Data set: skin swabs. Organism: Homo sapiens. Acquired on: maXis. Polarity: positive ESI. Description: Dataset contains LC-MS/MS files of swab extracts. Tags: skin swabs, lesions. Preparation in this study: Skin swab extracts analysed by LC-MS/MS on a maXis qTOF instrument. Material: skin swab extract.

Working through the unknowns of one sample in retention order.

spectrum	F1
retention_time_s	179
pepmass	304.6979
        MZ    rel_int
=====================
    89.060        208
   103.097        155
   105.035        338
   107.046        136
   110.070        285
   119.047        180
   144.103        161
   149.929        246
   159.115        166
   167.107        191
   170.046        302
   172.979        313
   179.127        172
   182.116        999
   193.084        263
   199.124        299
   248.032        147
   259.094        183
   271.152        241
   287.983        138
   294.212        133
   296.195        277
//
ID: Small ions: 103.097 C3H11N4+, 89.060 C4H9O2+. Often a marker: 89.060 (polyethylene glycol unit); isomers are possible.

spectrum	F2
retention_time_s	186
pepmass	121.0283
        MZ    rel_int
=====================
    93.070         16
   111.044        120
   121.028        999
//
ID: Best ion formula, uncertain: C7H5O2+.

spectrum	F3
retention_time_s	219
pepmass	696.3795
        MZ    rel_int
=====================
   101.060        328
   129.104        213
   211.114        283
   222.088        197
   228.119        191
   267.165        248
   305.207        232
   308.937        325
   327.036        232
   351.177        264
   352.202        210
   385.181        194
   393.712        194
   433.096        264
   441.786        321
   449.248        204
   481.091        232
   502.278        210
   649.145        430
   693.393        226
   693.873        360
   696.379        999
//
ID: Small ions: 129.104 C6H13N2O+.

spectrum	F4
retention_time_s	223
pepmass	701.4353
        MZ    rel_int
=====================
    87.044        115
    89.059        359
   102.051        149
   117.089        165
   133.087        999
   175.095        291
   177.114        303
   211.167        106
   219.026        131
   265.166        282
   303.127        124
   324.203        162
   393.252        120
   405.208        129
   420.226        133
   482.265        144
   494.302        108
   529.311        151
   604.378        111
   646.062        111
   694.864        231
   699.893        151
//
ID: Small ions: 89.059 C4H9O2+, 87.044 C4H7O2+. Often a marker: 89.059 (polyethylene glycol unit); isomers are possible.

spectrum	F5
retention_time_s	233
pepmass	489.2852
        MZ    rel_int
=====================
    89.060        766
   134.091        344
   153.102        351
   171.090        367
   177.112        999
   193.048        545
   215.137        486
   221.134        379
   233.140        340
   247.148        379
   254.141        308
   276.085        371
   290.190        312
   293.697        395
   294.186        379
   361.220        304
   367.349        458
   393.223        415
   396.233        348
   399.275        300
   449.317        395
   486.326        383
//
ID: Small ions: 89.060 C4H9O2+. Often a marker: 89.060 (polyethylene glycol unit); isomers are possible.

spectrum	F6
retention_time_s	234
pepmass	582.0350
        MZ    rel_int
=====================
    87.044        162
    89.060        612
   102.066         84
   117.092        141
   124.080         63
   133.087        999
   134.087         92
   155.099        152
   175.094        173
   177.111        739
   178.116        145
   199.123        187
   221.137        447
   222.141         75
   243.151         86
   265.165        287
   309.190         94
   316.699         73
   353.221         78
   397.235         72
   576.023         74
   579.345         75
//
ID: Small ions: 89.060 C4H9O2+, 87.044 C4H7O2+. Often a marker: 89.060 (polyethylene glycol unit); isomers are possible.

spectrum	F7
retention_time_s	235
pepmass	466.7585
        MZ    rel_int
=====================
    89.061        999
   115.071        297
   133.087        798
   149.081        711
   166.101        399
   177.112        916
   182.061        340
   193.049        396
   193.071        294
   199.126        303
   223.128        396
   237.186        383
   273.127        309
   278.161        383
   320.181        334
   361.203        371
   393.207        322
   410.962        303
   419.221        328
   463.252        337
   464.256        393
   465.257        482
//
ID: Small ions: 89.061 C4H9O2+. Often a marker: 89.061 (polyethylene glycol unit); isomers are possible.

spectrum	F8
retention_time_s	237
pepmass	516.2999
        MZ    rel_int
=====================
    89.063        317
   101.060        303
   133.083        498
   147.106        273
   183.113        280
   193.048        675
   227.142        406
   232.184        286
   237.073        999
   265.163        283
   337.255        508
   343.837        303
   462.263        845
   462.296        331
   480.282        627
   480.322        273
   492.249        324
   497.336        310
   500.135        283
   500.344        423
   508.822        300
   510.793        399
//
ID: Precursor loses HCl to 480.322, 2 H2O to 480.282.

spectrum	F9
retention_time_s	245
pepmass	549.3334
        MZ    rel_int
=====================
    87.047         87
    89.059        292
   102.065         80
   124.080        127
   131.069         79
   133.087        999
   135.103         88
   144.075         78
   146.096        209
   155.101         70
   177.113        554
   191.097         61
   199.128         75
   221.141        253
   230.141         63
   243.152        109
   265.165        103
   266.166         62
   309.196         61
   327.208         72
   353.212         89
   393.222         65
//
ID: Small ions: 102.065 C3H8N3O+, 89.059 C4H9O2+. Often a marker: 89.059 (polyethylene glycol unit); isomers are possible.

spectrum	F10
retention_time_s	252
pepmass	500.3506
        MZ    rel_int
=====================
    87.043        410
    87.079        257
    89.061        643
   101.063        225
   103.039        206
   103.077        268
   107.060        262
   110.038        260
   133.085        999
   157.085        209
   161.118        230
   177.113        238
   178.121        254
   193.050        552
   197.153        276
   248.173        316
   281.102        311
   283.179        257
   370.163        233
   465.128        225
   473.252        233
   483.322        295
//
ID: Precursor loses NH3 to 483.322. Small ions: 89.061 C4H9O2+, 87.043 C4H7O2+. Often a marker: 89.061 (polyethylene glycol unit); isomers are possible.

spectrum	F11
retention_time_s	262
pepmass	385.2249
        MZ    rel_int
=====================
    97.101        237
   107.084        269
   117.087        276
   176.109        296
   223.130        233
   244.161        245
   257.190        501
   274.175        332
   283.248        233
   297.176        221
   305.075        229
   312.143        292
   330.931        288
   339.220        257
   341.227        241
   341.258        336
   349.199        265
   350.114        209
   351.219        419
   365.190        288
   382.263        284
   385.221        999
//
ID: Precursor loses CH2O2 to 339.220. Small ions: 97.101 C7H13+.

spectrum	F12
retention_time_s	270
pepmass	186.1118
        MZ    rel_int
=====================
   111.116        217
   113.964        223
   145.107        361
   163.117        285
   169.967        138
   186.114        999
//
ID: Best ion formula, uncertain: C9H16NO3+.

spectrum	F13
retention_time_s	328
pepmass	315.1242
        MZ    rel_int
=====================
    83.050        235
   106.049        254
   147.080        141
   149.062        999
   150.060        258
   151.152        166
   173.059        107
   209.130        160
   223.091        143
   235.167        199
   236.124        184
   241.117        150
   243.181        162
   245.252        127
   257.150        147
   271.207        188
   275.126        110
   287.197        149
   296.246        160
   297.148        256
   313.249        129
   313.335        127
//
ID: Best ion formula, uncertain: C18H19O5+. A better scan would help confirm this. Much of the strong signal is not assigned to this ion.

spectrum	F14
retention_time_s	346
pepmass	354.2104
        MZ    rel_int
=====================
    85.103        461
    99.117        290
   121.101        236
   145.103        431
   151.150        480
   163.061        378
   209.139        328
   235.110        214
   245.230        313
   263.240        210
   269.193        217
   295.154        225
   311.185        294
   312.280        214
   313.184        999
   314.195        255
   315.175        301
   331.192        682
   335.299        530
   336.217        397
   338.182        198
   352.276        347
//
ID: Small ions: 151.150 C11H19+, 99.117 C7H15+.

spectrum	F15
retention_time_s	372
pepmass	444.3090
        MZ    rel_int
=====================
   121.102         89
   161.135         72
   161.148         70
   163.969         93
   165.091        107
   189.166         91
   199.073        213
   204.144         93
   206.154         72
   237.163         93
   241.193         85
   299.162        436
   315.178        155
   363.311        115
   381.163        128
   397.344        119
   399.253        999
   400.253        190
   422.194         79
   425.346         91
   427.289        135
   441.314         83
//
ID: Precursor loses C2H7N to 399.253. Small ions: 121.102 C9H13+.

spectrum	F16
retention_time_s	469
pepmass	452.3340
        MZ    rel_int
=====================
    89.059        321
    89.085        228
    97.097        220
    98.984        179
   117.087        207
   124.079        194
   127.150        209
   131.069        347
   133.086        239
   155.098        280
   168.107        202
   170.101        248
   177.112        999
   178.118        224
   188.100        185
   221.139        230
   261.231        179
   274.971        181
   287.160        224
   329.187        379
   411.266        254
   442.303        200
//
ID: Small ions: 127.150 C9H19+, 89.059 C4H9O2+. Often a marker: 89.059 (polyethylene glycol unit); isomers are possible.

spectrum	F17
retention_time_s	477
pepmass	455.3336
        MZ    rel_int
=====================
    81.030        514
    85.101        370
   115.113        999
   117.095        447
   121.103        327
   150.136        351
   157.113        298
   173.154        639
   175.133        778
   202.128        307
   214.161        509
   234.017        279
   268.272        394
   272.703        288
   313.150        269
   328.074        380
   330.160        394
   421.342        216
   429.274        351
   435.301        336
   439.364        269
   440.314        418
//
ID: Small ions: 121.103 C9H13+, 85.101 C6H13+.

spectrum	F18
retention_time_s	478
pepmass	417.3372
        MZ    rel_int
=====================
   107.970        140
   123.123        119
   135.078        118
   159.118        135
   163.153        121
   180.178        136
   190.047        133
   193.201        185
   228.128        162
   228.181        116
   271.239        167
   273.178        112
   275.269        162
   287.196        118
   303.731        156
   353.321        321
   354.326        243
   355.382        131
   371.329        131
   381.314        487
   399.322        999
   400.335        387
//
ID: Best ion formula, uncertain: C27H45O3+. Confidence 0.84.
Ranked candidates for C27H44O3 [M+H]+: 5alpha,8alpha-epidioxycholest-6-en-3beta-ol, CC(C)CCCC(C)C1CCC2C1(C)CCC1C23C=CC2(CC(O)CCC12C)OO3: 0.10 | something else: 0.90
Fragment ions: 159.118 C12H15+ | 271.239 C20H31+ | 353.321 C26H41+ loss of CH2O2 + H2O | 371.329 C26H43O+ loss of CH2O2 | 381.314 C27H41O+ loss of 2 H2O | 399.322 C27H43O2+ loss of H2O

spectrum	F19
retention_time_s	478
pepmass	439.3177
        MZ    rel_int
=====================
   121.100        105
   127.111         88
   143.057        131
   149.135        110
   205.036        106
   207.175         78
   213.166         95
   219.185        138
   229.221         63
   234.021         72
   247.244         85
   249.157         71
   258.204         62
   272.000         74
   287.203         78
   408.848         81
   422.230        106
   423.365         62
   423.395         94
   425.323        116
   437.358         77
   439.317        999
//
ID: Best ion formula, uncertain: C27H44NaO3+. This ion alone may not settle the call.

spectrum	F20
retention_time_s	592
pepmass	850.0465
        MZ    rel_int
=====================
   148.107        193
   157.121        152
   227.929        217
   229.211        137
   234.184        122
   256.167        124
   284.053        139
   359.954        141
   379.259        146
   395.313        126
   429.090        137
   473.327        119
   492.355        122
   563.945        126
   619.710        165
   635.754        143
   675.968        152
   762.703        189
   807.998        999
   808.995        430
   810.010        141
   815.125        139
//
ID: Precursor loses C3H6 to 807.998. Small ions: 148.107 C5H14N3O2+.

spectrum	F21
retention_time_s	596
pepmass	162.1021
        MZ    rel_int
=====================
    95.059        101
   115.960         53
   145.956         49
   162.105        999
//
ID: Best ion formula, uncertain: C9H12N3+.
